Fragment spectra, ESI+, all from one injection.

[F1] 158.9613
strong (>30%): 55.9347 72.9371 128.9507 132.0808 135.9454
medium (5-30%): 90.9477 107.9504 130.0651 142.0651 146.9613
Reads as iron adduct ion (FeC3H5NO3+). RT = 96 s

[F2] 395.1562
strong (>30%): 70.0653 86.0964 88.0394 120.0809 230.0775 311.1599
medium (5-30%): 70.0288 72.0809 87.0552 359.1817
[M+H]+ of C17H22N4O7; a weak lead is Asn-Asp-Phe, NC(=O)CC(N)C(=O)NC(CC(=O)O)C(=O)NC(Cc1ccccc1)C(=O)O or something close to it. RT = 90 s.
Assigned peaks: 311.1599 C15H23N2O5+ (C2N2O2 lost); 230.0775 C8H12N3O5+ (C9H11NO2 lost); 120.0809 C8H10N+; 88.0394 C3H6NO2+; 87.0552 C3H7N2O+; 86.0964 C5H12N+; 72.0809 C4H10N+; 70.0653 C4H8N+; 70.0288 C3H4NO+
Possible structures for C17H22N4O7 [M+H]+ (probability): 55% Asn-Asp-Phe, NC(=O)CC(N)C(=O)NC(CC(=O)O)C(=O)NC(Cc1ccccc1)C(=O)O; 5% Asp-Asn-Phe, NC(=O)CC(NC(=O)C(N)CC(=O)O)C(=O)NC(Cc1ccccc1)C(=O)O; 40% other

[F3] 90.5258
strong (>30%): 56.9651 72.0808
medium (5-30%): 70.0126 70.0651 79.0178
No confident formula. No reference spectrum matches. RT = 92 s

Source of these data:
Organism: Mus musculus
Acquired on: Q Exactive
Sample: material: small intestine contents; method: C8 reverse phase, positive mode, Q Exactive ddMS2; treatment: Trypanosoma cruzi infection; time: 89 days post infection
Study: Mice GIMap Small-Intestine Positive
Accession: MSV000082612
